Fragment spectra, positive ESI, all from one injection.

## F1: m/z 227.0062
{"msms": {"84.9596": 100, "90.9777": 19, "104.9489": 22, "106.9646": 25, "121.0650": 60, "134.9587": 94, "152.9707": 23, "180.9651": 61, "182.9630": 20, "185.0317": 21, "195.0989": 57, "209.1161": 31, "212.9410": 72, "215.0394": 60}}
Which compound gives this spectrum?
Losses from the precursor: C2H6O to 180.9651. The spectrum may be mixed. RT = 15.4 min Collision energy 32.

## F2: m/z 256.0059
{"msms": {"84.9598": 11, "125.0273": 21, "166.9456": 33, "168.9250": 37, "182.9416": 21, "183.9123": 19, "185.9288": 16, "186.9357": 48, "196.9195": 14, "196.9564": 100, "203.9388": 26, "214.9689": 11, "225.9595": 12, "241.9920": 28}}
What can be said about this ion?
Likely inorganic or metal-containing ion. (p = 0.80). RT = 15.4 min Collision energy 32.

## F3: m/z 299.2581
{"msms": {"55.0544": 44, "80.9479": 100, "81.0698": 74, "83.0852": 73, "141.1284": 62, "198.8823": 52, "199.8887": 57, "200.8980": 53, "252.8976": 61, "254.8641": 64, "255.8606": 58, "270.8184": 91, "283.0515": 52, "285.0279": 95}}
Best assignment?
Ion formula probably C18H35O3+. Some main peaks are unassigned, so the spectrum may be mixed. RT = 15.5 min Collision energy 32.

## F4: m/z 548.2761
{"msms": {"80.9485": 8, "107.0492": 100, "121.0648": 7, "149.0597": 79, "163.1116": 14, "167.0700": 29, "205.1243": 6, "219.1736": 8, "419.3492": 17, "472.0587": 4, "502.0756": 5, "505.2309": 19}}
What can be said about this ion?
C27H44NNaO7P+; most likely C27H44NO7P as [M+Na]+. No structure assigned. Likely class: Glycerophospholipids. (p = 0.81) The spectrum may be mixed. RT = 15.5 min Collision energy 32.

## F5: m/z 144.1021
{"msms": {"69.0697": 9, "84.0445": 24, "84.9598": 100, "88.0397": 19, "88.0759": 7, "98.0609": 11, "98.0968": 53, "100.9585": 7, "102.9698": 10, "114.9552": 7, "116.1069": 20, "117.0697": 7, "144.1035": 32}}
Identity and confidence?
Losses from the precursor: CO to 116.1069, CH2O2 to 98.0968, C2H6O to 98.0609, C4H8 to 88.0397. Ion formula C7H14NO2+; adduct and structure open. (p = 0.92). RT = 15.4 min Collision energy 32.

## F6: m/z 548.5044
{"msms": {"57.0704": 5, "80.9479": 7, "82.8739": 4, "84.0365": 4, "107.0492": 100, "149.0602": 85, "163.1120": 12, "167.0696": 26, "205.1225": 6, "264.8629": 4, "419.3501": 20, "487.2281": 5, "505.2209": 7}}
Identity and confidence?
[M+NH4]+ of C35H62O3; probably Irganox 1076, CCCCCCCCCCCCCCCCCCOC(=O)CCc1cc(C(C)(C)C)c(O)c(C(C)(C)C)c1 or a near isomer. (p = 0.81). RT = 15.5 min Collision energy 32.
Possible structures for C35H62O3 [M+NH4]+ (probability): Irganox 1076, CCCCCCCCCCCCCCCCCCOC(=O)CCc1cc(C(C)(C)C)c(O)c(C(C)(C)C)c1: 81%; something else: 19%

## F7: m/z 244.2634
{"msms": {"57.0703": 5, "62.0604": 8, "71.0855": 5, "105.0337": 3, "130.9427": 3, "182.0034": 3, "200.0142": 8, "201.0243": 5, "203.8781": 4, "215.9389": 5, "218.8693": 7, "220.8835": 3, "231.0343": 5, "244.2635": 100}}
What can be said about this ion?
Main product ions: 71.0855 C5H11+, 62.0604 C2H8NO+, 57.0703 C4H9+. C15H34NO+; most likely C15H33NO as [M+H]+. No structure assigned. The spectrum may be mixed. RT = 15.4 min Collision energy 32.

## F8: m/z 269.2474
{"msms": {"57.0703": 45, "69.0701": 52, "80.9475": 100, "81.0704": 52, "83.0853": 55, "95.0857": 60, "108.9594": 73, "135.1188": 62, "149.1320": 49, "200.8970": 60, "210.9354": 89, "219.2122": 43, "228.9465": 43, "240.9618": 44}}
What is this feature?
Peaks explained: 95.0857 C7H11+, 83.0853 C6H11+, 81.0704 C6H9+, 69.0701 C5H9+. Ion formula C17H33O2+; adduct and structure open. The spectrum may be mixed. RT = 15.5 min Collision energy 32.

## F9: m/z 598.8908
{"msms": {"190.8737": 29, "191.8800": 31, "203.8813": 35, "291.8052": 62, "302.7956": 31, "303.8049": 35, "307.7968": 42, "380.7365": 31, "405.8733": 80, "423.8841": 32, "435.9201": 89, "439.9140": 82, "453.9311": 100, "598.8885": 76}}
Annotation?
Likely inorganic or metal-containing ion. (p = 0.80). RT = 15.4 min Collision energy 32.

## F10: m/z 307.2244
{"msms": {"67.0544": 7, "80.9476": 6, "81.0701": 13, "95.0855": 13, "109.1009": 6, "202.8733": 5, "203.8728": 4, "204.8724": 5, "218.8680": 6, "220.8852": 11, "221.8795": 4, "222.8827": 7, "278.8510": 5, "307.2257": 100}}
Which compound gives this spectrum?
Ion formula C17H32NaO3+; adduct and structure open. This ion alone may not settle the call. RT = 15.5 min Collision energy 32.

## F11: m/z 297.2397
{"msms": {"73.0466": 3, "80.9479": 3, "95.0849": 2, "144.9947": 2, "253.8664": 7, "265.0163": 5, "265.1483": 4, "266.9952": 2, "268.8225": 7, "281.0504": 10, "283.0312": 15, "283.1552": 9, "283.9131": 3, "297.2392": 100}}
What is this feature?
Likely siloxane background ion. A better scan would help confirm this. (p = 0.93) The spectrum may be mixed. RT = 15.4 min Collision energy 32.

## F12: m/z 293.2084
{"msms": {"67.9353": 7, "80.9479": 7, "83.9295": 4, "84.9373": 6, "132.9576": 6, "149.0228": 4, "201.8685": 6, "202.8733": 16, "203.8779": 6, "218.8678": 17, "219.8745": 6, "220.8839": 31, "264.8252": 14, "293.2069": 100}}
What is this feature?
Likely inorganic or metal-containing ion. (p = 0.80). RT = 15.4 min Collision energy 32.

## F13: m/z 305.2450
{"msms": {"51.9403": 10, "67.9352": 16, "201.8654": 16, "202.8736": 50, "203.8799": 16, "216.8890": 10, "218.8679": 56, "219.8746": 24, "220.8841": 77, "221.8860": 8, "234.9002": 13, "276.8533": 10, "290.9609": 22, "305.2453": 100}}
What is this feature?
Ion formula C18H34NaO2+; adduct and structure open. This ion alone may not settle the call. Some main peaks are unassigned, so the spectrum may be mixed. The spectrum may be mixed. RT = 15.5 min Collision energy 32.

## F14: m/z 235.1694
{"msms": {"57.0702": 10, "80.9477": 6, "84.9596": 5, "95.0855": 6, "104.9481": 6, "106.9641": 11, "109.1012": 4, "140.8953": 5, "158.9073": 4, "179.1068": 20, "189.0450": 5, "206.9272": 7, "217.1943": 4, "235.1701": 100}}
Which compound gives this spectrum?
Losses from the precursor: C4H8 to 179.1068. Ion formula C15H23O2+; adduct and structure open. The spectrum may be mixed. RT = 15.4 min Collision energy 32.

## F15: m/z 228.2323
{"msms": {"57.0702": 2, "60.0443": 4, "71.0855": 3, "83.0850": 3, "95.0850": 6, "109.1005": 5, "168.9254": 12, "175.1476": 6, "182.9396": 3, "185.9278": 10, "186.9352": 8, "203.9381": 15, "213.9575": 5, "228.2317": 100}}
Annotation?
Ion formula C14H30NO+; adduct and structure open. A better scan would help confirm this. The spectrum may be mixed. RT = 15.5 min Collision energy 32.

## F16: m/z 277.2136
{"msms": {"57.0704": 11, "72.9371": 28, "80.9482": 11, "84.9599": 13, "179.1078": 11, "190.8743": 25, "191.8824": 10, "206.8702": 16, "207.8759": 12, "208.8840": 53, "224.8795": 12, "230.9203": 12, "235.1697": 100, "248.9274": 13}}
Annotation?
Ion formula probably C18H29O2+. The spectrum may be mixed. RT = 15.5 min Collision energy 32.

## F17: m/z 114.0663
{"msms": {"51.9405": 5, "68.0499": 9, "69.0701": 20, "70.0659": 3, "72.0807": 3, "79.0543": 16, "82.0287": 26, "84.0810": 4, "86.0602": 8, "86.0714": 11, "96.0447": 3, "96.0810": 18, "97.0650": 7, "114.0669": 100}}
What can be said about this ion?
Losses from the precursor: CO to 86.0714. Ion formula C4H8N3O+; adduct and structure open. The spectrum may be mixed. RT = 15.4 min Collision energy 32.

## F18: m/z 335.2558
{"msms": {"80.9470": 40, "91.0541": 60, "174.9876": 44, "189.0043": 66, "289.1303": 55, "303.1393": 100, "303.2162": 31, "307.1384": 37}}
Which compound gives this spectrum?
Ion formula C19H36NaO3+; adduct and structure open. This ion alone may not settle the call. The spectrum may be mixed. RT = 15.4 min Collision energy 32.

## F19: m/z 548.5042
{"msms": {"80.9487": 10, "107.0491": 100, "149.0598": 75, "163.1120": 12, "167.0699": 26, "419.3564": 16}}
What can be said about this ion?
Main product ions: 149.0598 C9H9O2+, 107.0491 C7H7O+. [M+NH4]+ of C35H62O3; probably Irganox 1076, CCCCCCCCCCCCCCCCCCOC(=O)CCc1cc(C(C)(C)C)c(O)c(C(C)(C)C)c1 or a near isomer. Likely class: Fatty Acyls. (p = 0.82). RT = 15.4 min Collision energy 32.
Possible structures for C35H62O3 [M+NH4]+ (probability): Irganox 1076, CCCCCCCCCCCCCCCCCCOC(=O)CCc1cc(C(C)(C)C)c(O)c(C(C)(C)C)c1: 82%; something else: 18%

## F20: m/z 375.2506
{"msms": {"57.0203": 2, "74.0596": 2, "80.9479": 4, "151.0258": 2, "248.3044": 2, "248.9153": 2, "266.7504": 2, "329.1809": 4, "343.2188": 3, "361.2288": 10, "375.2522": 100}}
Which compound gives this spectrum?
Ion formula C21H36NaO4+; adduct and structure open. This ion alone may not settle the call. RT = 15.5 min Collision energy 32.

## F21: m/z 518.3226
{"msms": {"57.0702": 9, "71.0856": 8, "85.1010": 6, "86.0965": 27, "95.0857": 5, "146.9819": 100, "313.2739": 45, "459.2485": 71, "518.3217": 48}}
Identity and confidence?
Losses from the precursor: C3H9N to 459.2485. Likely the lipid LPC 16:0 (C24H50NO7P, [M+Na]+). (p = 0.73). RT = 15.5 min Collision energy 32.

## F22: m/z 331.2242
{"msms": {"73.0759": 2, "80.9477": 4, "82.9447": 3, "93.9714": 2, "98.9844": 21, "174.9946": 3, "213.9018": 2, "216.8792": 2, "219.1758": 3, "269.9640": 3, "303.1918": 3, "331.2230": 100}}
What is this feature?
Ion formula probably C19H32NaO3+. This ion alone may not settle the call. (p = 0.61). RT = 15.4 min Collision energy 32.

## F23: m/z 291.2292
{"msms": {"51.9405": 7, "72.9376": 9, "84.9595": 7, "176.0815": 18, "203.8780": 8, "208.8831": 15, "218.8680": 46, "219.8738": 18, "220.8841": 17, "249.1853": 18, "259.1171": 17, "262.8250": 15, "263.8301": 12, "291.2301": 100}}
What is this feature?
Ion formula C17H32NaO2+; adduct and structure open. This ion alone may not settle the call. The spectrum may be mixed. RT = 15.4 min Collision energy 32.

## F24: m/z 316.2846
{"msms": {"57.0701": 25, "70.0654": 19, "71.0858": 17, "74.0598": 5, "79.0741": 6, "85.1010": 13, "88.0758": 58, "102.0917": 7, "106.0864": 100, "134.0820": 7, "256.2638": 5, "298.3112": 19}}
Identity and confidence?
Fragments: 106.0864 C4H12NO2+, 88.0758 C4H10NO+. C18H38NO3+; most likely C18H37NO3 as [M+H]+. No structure assigned. (p = 0.71) The spectrum may be mixed. RT = 15.4 min Collision energy 32.
Possible structures for C18H37NO3 [M+H]+ (probability): N,N-bis(2-hydroxyethyl)tetradecanamide, CCCCCCCCCCCCCC(=O)N(CCO)CCO: 25%; something else: 75%

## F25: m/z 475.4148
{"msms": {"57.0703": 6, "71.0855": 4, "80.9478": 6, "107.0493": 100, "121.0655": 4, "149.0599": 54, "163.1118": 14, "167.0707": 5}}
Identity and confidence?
[M+H]+ of C31H54O3; probably octadecyl 3-(3-tert-butyl-4-hydroxyphenyl)propanoate, CCCCCCCCCCCCCCCCCCOC(=O)CCc1ccc(O)c(C(C)(C)C)c1 or a near isomer. Likely class: Fatty Acyls. (p = 0.71). RT = 15.4 min Collision energy 32.
Possible structures for C31H54O3 [M+H]+ (probability): octadecyl 3-(3-tert-butyl-4-hydroxyphenyl)propanoate, CCCCCCCCCCCCCCCCCCOC(=O)CCc1ccc(O)c(C(C)(C)C)c1: 71%; tetradecyl 3-(3,5-ditert-butyl-4-hydroxyphenyl)propanoate, CCCCCCCCCCCCCCOC(=O)CCc1cc(C(C)(C)C)c(O)c(C(C)(C)C)c1: 4%; something else: 25%

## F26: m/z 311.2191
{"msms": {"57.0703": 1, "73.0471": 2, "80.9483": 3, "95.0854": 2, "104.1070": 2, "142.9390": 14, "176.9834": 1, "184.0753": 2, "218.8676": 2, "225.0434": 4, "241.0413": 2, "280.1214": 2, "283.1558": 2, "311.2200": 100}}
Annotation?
Ion formula probably C16H32NaO4+. A better scan would help confirm this. RT = 15.4 min Collision energy 32.

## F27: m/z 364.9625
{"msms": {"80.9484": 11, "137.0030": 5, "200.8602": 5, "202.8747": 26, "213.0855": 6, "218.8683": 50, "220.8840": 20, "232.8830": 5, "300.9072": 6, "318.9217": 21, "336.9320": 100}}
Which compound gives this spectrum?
Likely inorganic or metal-containing ion. (p = 0.80) The spectrum may be mixed. RT = 15.4 min Collision energy 32.

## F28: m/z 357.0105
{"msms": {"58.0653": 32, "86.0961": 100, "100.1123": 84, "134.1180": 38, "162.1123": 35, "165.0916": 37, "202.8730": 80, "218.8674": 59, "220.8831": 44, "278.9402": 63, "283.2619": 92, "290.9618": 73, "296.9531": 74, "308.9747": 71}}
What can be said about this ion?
Likely inorganic or metal-containing ion. A better scan would help confirm this. (p = 0.78). RT = 15.4 min Collision energy 32.

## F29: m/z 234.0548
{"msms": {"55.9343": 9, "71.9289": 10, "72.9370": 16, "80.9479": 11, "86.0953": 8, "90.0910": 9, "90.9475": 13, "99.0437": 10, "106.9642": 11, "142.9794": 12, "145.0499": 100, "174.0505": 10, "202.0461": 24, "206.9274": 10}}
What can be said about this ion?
Low-mass fragments fit 145.0499 C6H9O4+, 99.0437 C5H7O2+. RT = 15.5 min Collision energy 32.

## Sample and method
Species: Homo sapiens
Acquired on: Thermo Q Exactive HF-X Orbitrap
Study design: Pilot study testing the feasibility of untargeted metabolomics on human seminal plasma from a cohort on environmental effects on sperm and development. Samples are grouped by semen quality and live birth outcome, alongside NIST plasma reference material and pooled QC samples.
Material: seminal plasma
Clinical group: normal semen quality
Birth outcome: Not-live birth
Sample: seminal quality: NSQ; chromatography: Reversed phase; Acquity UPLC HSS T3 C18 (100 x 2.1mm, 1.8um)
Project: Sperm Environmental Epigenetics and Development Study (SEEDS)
